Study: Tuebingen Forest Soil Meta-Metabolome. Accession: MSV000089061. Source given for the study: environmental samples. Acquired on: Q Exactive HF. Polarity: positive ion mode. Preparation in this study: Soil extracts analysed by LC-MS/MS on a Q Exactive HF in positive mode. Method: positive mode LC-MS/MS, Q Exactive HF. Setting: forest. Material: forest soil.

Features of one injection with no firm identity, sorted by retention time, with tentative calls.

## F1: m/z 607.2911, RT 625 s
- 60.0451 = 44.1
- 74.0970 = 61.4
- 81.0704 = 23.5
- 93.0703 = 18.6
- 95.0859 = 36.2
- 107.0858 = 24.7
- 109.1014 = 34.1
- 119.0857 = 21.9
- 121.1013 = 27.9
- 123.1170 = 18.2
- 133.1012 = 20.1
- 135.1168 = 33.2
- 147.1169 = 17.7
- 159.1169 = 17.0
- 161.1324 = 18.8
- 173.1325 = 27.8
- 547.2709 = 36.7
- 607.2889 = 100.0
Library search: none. No formula scored well. Losses from the precursor: C2H4O2 to 547.2709. Fragments with one fitting formula: 119.0857 C9H11+, 109.1014 C8H13+, 107.0858 C8H11+, 95.0859 C7H11+, 93.0703 C7H9+, 81.0704 C6H9+, 74.0970 C4H12N+.

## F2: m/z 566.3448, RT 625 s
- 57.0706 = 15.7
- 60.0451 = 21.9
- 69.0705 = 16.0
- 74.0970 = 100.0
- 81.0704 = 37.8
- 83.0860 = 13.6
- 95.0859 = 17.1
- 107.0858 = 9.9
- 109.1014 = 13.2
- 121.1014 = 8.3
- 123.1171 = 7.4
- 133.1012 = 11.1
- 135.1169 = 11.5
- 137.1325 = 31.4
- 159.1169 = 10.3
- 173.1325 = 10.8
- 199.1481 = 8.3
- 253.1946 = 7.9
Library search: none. No formula scored well. Fragments with one fitting formula: 137.1325 C10H17+, 109.1014 C8H13+, 107.0858 C8H11+, 95.0859 C7H11+, 83.0860 C6H11+, 81.0704 C6H9+.

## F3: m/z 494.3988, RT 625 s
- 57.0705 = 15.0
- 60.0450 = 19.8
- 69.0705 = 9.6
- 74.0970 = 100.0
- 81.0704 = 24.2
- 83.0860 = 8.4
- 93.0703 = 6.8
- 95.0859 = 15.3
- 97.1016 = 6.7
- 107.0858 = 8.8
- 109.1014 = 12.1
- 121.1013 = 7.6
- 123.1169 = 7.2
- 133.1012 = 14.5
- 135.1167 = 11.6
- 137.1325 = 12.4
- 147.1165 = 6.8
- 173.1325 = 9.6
Tentative composition C33H52NO2+. Confidence 0.59.
Fragment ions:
- m/z 137.1325 C10H17+
- m/z 109.1014 C8H13+
- m/z 107.0858 C8H11+
- m/z 97.1016 C7H13+
- m/z 95.0859 C7H11+
- m/z 93.0703 C7H9+
- m/z 83.0860 C6H11+
- m/z 81.0704 C6H9+
- m/z 74.0970 C4H12N+
- m/z 69.0705 C5H9+
- m/z 60.0450 C2H6NO+
- m/z 57.0705 C4H9+

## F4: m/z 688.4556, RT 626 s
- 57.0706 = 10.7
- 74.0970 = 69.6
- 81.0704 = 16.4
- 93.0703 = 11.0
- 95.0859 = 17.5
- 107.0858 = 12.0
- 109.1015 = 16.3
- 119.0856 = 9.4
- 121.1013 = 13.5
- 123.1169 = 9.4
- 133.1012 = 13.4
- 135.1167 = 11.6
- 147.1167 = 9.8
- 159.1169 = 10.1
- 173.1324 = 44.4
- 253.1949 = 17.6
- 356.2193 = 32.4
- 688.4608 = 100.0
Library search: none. No formula scored well. Fragments with one fitting formula: 119.0856 C9H11+, 109.1015 C8H13+, 107.0858 C8H11+, 95.0859 C7H11+, 93.0703 C7H9+, 81.0704 C6H9+.

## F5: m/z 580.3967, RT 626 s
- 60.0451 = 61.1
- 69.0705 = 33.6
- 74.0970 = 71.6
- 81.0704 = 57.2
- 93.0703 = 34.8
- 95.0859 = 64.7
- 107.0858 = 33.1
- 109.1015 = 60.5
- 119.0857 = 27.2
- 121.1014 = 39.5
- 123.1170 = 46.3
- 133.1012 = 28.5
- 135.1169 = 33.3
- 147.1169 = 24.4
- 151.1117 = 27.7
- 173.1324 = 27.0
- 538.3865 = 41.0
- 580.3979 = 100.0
Tentative composition C34H55NNaO5+. Another ion of the same compound would help confirm this. Confidence 0.79.
Fragment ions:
- m/z 580.3979 C34H55NNaO5+ (precursor)
- m/z 538.3865 C32H53NNaO4+ loss of C2H2O
- m/z 151.1117 C10H15O+
- m/z 119.0857 C9H11+
- m/z 109.1015 C8H13+
- m/z 107.0858 C8H11+
- m/z 95.0859 C7H11+
- m/z 93.0703 C7H9+
- m/z 81.0704 C6H9+
- m/z 74.0970 C4H12N+
- m/z 69.0705 C5H9+
- m/z 60.0451 C2H6NO+

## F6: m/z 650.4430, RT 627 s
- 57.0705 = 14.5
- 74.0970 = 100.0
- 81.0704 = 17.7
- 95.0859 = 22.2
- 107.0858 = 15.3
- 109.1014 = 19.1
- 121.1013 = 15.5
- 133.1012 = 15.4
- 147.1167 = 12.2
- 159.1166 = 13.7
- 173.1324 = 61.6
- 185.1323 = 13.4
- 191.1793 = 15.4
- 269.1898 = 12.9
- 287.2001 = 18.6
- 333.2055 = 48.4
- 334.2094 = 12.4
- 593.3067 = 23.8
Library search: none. Candidate ion formulas, none certain: C40H60NO6+ (87% of fragment height). Fragments with one fitting formula: 109.1014 C8H13+, 107.0858 C8H11+, 95.0859 C7H11+, 81.0704 C6H9+, 74.0970 C4H12N+.

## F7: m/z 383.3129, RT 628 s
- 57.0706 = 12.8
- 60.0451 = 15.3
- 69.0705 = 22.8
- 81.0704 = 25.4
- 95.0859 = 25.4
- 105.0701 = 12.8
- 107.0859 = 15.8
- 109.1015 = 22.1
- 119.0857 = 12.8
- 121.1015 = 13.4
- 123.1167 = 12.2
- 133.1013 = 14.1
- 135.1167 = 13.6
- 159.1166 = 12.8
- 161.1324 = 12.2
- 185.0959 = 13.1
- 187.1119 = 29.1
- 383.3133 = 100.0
Likely formula C21H44O4 ([M+Na]+, ion C21H44NaO4+). Another ion of the same compound would help confirm this. Confidence 0.88.
Fragment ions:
- m/z 383.3133 C21H44NaO4+ (precursor)
- m/z 119.0857 C9H11+
- m/z 109.1015 C8H13+
- m/z 107.0859 C8H11+
- m/z 105.0701 C8H9+
- m/z 95.0859 C7H11+
- m/z 81.0704 C6H9+
- m/z 69.0705 C5H9+
- m/z 57.0706 C4H9+

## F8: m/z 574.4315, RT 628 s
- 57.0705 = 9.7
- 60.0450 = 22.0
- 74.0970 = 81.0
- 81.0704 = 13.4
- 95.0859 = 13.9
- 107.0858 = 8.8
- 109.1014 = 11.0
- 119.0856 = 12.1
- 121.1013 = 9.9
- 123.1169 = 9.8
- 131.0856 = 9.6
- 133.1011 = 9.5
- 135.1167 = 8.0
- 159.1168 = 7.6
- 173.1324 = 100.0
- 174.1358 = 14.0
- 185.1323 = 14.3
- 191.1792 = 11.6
Tentative composition C31H60NO8+. This spectrum alone may not be enough to confirm it. Confidence 0.65.
Fragment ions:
- m/z 191.1792 C14H23+
- m/z 119.0856 C9H11+
- m/z 109.1014 C8H13+
- m/z 107.0858 C8H11+
- m/z 95.0859 C7H11+
- m/z 81.0704 C6H9+
- m/z 57.0705 C4H9+

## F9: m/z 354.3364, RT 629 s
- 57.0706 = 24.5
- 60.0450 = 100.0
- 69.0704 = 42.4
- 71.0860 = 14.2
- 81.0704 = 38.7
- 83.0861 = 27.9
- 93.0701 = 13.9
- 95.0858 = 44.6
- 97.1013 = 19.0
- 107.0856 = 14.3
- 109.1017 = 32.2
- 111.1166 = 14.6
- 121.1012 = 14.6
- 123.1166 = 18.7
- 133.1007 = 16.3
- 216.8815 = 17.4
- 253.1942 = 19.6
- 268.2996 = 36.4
Likely formula C22H43NO2 ([M+H]+, ion C22H44NO2+). Confidence 0.79.
Fragment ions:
- m/z 268.2996 C18H38N+ loss of C4H6O2
- m/z 111.1166 C8H15+
- m/z 109.1017 C8H13+
- m/z 107.0856 C8H11+
- m/z 97.1013 C7H13+
- m/z 95.0858 C7H11+
- m/z 93.0701 C7H9+
- m/z 83.0861 C6H11+
- m/z 81.0704 C6H9+
- m/z 71.0860 C5H11+
- m/z 69.0704 C5H9+
- m/z 60.0450 C2H6NO+
- m/z 57.0706 C4H9+

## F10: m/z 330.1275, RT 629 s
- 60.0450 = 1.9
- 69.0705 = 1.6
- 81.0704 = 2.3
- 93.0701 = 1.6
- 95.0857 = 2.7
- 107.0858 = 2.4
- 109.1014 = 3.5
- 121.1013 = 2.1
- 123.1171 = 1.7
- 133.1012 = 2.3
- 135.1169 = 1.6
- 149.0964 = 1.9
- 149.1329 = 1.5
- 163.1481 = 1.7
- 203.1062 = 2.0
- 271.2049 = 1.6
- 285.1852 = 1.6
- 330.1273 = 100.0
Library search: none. No formula scored well. Fragments with one fitting formula: 149.0964 C10H13O+, 109.1014 C8H13+, 107.0858 C8H11+, 95.0857 C7H11+, 93.0701 C7H9+, 81.0704 C6H9+.

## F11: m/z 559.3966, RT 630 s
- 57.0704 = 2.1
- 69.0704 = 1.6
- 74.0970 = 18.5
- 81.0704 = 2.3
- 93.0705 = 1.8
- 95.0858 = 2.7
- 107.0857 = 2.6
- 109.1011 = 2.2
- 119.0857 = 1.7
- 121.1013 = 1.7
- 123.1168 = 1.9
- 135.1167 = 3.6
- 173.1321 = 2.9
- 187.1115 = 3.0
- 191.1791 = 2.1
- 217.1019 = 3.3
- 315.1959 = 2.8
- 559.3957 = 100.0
Tentative composition C29H60KO7+. Another ion of the same compound would help confirm this. Confidence 0.65.
Fragment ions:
- m/z 559.3957 C29H60KO7+ (precursor)
- m/z 191.1791 C14H23+
- m/z 187.1115 C13H15O+
- m/z 119.0857 C9H11+
- m/z 109.1011 C8H13+
- m/z 107.0857 C8H11+
- m/z 95.0858 C7H11+
- m/z 93.0705 C7H9+
- m/z 81.0704 C6H9+
- m/z 69.0704 C5H9+
- m/z 57.0704 C4H9+

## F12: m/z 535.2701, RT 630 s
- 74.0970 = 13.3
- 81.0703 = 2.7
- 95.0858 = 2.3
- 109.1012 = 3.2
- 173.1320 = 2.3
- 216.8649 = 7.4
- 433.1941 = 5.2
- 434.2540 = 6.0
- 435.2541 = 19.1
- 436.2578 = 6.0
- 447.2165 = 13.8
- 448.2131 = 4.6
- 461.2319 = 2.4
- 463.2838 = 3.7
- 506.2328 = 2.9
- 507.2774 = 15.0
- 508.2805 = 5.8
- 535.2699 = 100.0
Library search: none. No formula scored well. Fragments with one fitting formula: 109.1012 C8H13+, 95.0858 C7H11+, 81.0703 C6H9+.

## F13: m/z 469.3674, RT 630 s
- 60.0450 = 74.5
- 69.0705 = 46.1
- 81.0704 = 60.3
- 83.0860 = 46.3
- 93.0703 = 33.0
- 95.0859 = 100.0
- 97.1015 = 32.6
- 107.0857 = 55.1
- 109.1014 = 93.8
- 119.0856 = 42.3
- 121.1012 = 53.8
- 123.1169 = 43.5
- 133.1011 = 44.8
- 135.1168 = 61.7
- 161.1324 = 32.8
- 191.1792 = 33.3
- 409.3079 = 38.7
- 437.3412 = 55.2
Likely formula C31H48O3 ([M+H]+, ion C31H49O3+). Confidence 0.84.
Fragment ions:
- m/z 437.3412 C30H45O2+ loss of CH4O
- m/z 191.1792 C14H23+
- m/z 119.0856 C9H11+
- m/z 109.1014 C8H13+
- m/z 107.0857 C8H11+
- m/z 97.1015 C7H13+
- m/z 95.0859 C7H11+
- m/z 93.0703 C7H9+
- m/z 83.0860 C6H11+
- m/z 81.0704 C6H9+
- m/z 69.0705 C5H9+

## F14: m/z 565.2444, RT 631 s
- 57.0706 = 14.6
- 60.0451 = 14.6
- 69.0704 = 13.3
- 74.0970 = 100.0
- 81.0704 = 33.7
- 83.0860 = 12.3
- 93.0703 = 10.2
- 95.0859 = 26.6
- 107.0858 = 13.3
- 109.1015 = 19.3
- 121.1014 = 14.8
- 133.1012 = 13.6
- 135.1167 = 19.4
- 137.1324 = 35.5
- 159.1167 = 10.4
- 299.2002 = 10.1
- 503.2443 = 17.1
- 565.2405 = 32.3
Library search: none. Candidate ion formulas, none certain: C20H41N2O16+ (87% of fragment height). Fragments with one fitting formula: 137.1324 C10H17+, 109.1015 C8H13+, 107.0858 C8H11+, 95.0859 C7H11+, 93.0703 C7H9+, 83.0860 C6H11+, 81.0704 C6H9+, 74.0970 C4H12N+.

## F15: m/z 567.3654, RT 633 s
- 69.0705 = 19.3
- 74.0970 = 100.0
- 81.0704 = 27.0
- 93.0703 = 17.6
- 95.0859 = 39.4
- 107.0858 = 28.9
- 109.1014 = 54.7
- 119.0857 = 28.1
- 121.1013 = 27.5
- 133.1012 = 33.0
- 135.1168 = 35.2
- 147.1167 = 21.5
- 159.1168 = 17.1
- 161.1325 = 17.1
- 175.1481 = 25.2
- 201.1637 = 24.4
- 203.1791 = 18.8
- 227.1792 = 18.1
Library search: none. No formula scored well. Fragments with one fitting formula: 119.0857 C9H11+, 109.1014 C8H13+, 107.0858 C8H11+, 95.0859 C7H11+, 93.0703 C7H9+, 81.0704 C6H9+.

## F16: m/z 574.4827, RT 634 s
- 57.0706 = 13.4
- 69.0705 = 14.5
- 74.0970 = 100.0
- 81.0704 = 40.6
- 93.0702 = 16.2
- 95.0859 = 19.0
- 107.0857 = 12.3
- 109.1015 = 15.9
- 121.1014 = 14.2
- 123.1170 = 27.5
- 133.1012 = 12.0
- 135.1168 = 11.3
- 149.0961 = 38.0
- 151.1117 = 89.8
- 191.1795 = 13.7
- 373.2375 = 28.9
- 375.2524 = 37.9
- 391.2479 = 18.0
Tentative composition C36H64NO4+. Confidence 0.60.
Fragment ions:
- m/z 375.2524 C23H35O4+
- m/z 191.1795 C14H23+
- m/z 151.1117 C10H15O+
- m/z 149.0961 C10H13O+
- m/z 109.1015 C8H13+
- m/z 107.0857 C8H11+
- m/z 95.0859 C7H11+
- m/z 93.0702 C7H9+
- m/z 81.0704 C6H9+
- m/z 74.0970 C4H12N+
- m/z 69.0705 C5H9+
- m/z 57.0706 C4H9+

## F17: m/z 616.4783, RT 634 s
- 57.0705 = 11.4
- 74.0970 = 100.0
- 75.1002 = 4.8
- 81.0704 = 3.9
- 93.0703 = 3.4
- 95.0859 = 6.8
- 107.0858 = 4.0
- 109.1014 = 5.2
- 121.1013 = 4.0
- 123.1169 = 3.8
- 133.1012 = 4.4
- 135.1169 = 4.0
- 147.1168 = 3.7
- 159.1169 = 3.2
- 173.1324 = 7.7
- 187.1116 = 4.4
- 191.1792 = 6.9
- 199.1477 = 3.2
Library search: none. No formula scored well. Fragments with one fitting formula: 109.1014 C8H13+, 95.0859 C7H11+.

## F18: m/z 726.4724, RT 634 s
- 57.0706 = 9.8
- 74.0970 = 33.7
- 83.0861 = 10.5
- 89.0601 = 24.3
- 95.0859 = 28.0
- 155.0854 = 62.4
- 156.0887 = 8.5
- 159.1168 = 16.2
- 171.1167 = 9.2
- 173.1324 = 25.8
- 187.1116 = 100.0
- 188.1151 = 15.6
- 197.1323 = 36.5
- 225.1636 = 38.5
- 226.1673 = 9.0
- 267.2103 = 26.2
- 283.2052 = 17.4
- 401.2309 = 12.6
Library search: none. Candidate ion formulas, none certain: C46H64NO6+ (82% of fragment height). Under C46H64NO6+: main product ions: 283.2052 C20H27O+, 267.2103 C20H27+, 225.1636 C17H21+, 197.1323 C15H17+, 187.1116 C13H15O+, 155.0854 C12H11+, 95.0859 C7H11+, 83.0861 C6H11+, 74.0970 C4H12N+, 57.0706 C4H9+.

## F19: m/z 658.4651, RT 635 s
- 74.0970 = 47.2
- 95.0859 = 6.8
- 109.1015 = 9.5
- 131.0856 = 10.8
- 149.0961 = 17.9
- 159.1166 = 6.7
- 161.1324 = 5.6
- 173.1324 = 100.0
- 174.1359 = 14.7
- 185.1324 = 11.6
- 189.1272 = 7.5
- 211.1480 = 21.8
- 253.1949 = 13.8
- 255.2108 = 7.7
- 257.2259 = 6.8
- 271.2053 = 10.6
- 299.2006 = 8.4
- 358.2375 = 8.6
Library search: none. No formula scored well. Fragments with one fitting formula: 149.0961 C10H13O+, 109.1015 C8H13+, 95.0859 C7H11+.

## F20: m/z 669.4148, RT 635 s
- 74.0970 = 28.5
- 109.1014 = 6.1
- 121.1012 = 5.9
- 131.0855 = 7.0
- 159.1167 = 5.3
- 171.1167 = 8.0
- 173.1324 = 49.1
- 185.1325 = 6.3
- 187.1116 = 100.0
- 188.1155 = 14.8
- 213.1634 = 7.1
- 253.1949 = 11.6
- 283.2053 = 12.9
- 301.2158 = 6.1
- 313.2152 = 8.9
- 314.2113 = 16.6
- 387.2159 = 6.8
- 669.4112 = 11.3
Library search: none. No formula scored well. Fragments with one fitting formula: 109.1014 C8H13+.

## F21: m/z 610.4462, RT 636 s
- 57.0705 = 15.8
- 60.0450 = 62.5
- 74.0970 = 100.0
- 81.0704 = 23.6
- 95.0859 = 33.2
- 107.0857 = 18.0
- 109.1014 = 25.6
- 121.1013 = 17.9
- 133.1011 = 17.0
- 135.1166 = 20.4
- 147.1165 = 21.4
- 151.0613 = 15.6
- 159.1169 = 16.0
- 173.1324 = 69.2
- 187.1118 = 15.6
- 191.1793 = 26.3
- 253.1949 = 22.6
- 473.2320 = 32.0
Tentative composition C38H60NO5+. A better scan would help confirm this. Confidence 0.79.
Fragment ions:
- m/z 253.1949 C19H25+
- m/z 191.1793 C14H23+
- m/z 187.1118 C13H15O+
- m/z 109.1014 C8H13+
- m/z 107.0857 C8H11+
- m/z 95.0859 C7H11+
- m/z 81.0704 C6H9+
- m/z 74.0970 C4H12N+
- m/z 60.0450 C2H6NO+
- m/z 57.0705 C4H9+

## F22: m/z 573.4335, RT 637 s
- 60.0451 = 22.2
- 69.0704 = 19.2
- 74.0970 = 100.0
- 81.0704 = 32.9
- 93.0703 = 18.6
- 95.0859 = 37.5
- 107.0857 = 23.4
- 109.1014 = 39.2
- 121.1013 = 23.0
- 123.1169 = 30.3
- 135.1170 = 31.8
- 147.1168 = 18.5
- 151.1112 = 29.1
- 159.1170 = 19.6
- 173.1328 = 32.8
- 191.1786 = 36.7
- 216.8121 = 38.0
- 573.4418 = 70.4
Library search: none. No formula scored well. Fragments with one fitting formula: 109.1014 C8H13+, 107.0857 C8H11+, 95.0859 C7H11+, 93.0703 C7H9+, 81.0704 C6H9+, 69.0704 C5H9+.

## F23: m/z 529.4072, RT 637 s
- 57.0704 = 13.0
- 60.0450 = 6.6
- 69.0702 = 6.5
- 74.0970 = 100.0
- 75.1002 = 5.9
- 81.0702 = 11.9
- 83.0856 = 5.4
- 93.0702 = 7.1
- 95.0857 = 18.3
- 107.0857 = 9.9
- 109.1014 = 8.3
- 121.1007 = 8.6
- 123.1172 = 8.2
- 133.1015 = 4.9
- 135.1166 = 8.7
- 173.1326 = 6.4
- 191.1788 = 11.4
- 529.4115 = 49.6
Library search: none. No formula scored well. Fragments with one fitting formula: 109.1014 C8H13+, 107.0857 C8H11+, 95.0857 C7H11+, 93.0702 C7H9+, 83.0856 C6H11+, 81.0702 C6H9+, 69.0702 C5H9+.

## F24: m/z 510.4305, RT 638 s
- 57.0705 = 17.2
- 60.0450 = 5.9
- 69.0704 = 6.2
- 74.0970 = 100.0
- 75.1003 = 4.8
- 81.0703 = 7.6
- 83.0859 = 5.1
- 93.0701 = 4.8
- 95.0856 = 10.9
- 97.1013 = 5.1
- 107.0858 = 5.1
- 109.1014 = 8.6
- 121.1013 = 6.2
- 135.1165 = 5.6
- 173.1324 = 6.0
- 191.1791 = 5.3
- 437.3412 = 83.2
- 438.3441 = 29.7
Tentative composition C34H56NO2+. Another ion of the same compound would help confirm this. Confidence 0.85.
Fragment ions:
- m/z 437.3412 C30H45O2+ loss of C4H11N
- m/z 191.1791 C14H23+
- m/z 109.1014 C8H13+
- m/z 107.0858 C8H11+
- m/z 97.1013 C7H13+
- m/z 95.0856 C7H11+
- m/z 93.0701 C7H9+
- m/z 83.0859 C6H11+
- m/z 81.0703 C6H9+
- m/z 74.0970 C4H12N+
- m/z 69.0704 C5H9+
- m/z 60.0450 C2H6NO+
- m/z 57.0705 C4H9+

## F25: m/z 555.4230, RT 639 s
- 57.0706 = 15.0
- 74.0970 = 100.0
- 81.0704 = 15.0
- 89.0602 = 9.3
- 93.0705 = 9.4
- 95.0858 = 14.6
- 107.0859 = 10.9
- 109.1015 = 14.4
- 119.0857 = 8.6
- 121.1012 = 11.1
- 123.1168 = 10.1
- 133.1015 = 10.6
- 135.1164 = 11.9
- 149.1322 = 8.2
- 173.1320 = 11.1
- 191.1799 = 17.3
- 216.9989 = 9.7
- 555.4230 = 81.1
Tentative composition C35H56NO4+. The selected precursor is its M+1 isotope peak. Confidence 0.71.
